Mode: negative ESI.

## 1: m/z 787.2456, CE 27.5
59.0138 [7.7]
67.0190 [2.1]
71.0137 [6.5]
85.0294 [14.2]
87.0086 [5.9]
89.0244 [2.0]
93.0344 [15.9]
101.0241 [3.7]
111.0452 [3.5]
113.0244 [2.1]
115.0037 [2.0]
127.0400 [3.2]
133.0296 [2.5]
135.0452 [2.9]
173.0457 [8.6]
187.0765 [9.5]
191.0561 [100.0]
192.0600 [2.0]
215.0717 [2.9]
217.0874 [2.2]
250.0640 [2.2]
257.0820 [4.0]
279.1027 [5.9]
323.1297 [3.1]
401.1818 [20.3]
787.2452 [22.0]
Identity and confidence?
Fragments with one fitting formula: 173.0457 C7H9O5-, 93.0344 C6H5O-, 87.0086 C3H3O3-, 85.0294 C4H5O2-, 71.0137 C3H3O2-, 59.0138 C2H3O2-.

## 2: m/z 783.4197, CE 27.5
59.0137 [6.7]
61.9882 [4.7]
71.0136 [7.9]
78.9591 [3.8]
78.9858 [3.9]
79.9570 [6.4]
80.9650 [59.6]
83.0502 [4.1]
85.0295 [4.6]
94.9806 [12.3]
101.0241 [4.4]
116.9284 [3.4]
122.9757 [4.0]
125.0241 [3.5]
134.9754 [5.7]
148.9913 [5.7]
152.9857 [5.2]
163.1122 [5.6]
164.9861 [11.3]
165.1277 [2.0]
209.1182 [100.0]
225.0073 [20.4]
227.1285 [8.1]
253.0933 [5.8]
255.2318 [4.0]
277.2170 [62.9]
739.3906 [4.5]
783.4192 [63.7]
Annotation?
Fragments with one fitting formula: 71.0136 C3H3O2-, 59.0137 C2H3O2-.

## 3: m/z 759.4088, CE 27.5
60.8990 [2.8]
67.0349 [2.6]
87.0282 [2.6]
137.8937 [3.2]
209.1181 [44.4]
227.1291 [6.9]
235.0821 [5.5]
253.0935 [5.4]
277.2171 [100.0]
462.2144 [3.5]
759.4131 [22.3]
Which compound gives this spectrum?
Ranked ion formulas (unconfirmed): C45H59O10- (74% of fragment height). Top candidate: [M-H]- of C45H60O10. Under C45H59O10-: fragments: 277.2171 C18H29O2-, 253.0935 C9H17O8-, 235.0821 C9H15O7-, 227.1291 C12H19O4-, 209.1181 C12H17O3-.

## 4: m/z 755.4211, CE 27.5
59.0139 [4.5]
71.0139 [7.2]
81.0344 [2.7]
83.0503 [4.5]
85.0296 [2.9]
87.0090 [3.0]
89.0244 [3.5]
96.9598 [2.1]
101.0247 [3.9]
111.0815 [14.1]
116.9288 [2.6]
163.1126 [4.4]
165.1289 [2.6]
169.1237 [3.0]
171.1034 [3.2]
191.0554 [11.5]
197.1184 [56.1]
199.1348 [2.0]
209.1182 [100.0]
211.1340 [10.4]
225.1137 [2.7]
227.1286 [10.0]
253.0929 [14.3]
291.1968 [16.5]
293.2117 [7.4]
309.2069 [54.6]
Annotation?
Ranked ion formulas (unconfirmed): C39H63O14- (97% of fragment height). Under C39H63O14-: assigned ions: 309.2069 C18H29O4-, 293.2117 C18H29O3-, 291.1968 C18H27O3-, 253.0929 C9H17O8-, 227.1286 C12H19O4-, 211.1340 C12H19O3-, 209.1182 C12H17O3-, 197.1184 C11H17O3-, 191.0554 C7H11O6-, 163.1126 C11H15O-, 111.0815 C7H11O-, 83.0503 C5H7O-, 71.0139 C3H3O2-, 59.0139 C2H3O2-.

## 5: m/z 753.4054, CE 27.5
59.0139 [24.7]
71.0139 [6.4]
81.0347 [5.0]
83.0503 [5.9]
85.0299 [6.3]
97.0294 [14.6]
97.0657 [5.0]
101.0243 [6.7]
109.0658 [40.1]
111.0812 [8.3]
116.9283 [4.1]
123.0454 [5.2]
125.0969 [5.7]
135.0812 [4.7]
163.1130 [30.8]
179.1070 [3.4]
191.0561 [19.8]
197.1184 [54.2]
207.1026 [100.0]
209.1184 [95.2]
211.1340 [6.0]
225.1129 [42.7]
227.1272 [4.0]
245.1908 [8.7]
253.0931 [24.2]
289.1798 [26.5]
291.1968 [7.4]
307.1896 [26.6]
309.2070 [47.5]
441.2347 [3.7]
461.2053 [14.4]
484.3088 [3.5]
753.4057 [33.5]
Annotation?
Likely formula C39H62O14 ([M-H]-, ion C39H61O14-).
Peaks: 753.4057 = C39H61O14- (precursor); 309.2070 = C18H29O4-; 291.1968 = C18H27O3-; 289.1798 = C18H25O3-; 253.0931 = C9H17O8-; 245.1908 = C17H25O-; 225.1129 = C12H17O4-; 211.1340 = C12H19O3-; 209.1184 = C12H17O3-; 207.1026 = C12H15O3-; 197.1184 = C11H17O3-; 191.0561 = C7H11O6-; 163.1130 = C11H15O-; 135.0812 = C9H11O-; 125.0969 = C8H13O-; 123.0454 = C7H7O2-; 111.0812 = C7H11O-; 109.0658 = C7H9O-; 101.0243 = C4H5O3-; 97.0657 = C6H9O-; 97.0294 = C5H5O2-; 85.0299 = C4H5O2-; 83.0503 = C5H7O-; 81.0347 = C5H5O-; 71.0139 = C3H3O2-; 59.0139 = C2H3O2-

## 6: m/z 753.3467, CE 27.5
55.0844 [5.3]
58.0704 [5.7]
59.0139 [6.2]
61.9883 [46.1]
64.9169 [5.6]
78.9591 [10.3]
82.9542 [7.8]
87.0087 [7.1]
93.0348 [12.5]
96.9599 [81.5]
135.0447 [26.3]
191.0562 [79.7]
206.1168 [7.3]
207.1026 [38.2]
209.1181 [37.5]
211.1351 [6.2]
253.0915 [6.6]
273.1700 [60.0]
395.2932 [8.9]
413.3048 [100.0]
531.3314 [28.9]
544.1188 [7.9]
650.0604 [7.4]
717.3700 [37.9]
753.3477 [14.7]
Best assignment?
Precursor loses HCl to 717.3700. Fragments with one fitting formula: 93.0348 C6H5O-, 87.0087 C3H3O3-, 59.0139 C2H3O2-.

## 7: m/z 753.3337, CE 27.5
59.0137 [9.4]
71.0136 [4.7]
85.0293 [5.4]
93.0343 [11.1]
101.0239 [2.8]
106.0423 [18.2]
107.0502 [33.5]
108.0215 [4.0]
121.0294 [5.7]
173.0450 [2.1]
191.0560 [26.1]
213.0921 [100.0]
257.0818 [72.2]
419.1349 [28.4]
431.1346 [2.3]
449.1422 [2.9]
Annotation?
Ranked ion formulas (unconfirmed): C37H53O16- (95% of fragment height). Top candidate: [M-H]- of C37H54O16. Under C37H53O16-: fragment formulas: 419.1349 C21H23O9-, 257.0818 C15H13O4-, 213.0921 C14H13O2-, 191.0560 C7H11O6-, 121.0294 C7H5O2-, 107.0502 C7H7O-, 93.0343 C6H5O-, 85.0293 C4H5O2-, 71.0136 C3H3O2-, 59.0137 C2H3O2-.

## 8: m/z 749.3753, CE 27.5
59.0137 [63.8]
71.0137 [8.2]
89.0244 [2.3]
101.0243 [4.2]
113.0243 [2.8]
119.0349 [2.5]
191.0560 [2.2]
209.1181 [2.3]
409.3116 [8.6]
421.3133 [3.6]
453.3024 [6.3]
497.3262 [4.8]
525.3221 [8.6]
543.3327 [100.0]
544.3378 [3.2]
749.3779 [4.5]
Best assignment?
Tentative composition C39H57O14-.
Peaks: 749.3779 = C39H57O14- (precursor); 543.3327 = C32H47O7-; 525.3221 = C32H45O6-; 497.3262 = C31H45O5-; 409.3116 = C28H41O2-; 101.0243 = C4H5O3-; 71.0137 = C3H3O2-; 59.0137 = C2H3O2-

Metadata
Study organism: Nerium oleander
Mass spectrometer: Q Exactive
Dataset: Reference metabolome of Nerium oleander, several tissues, redundant spectra removed
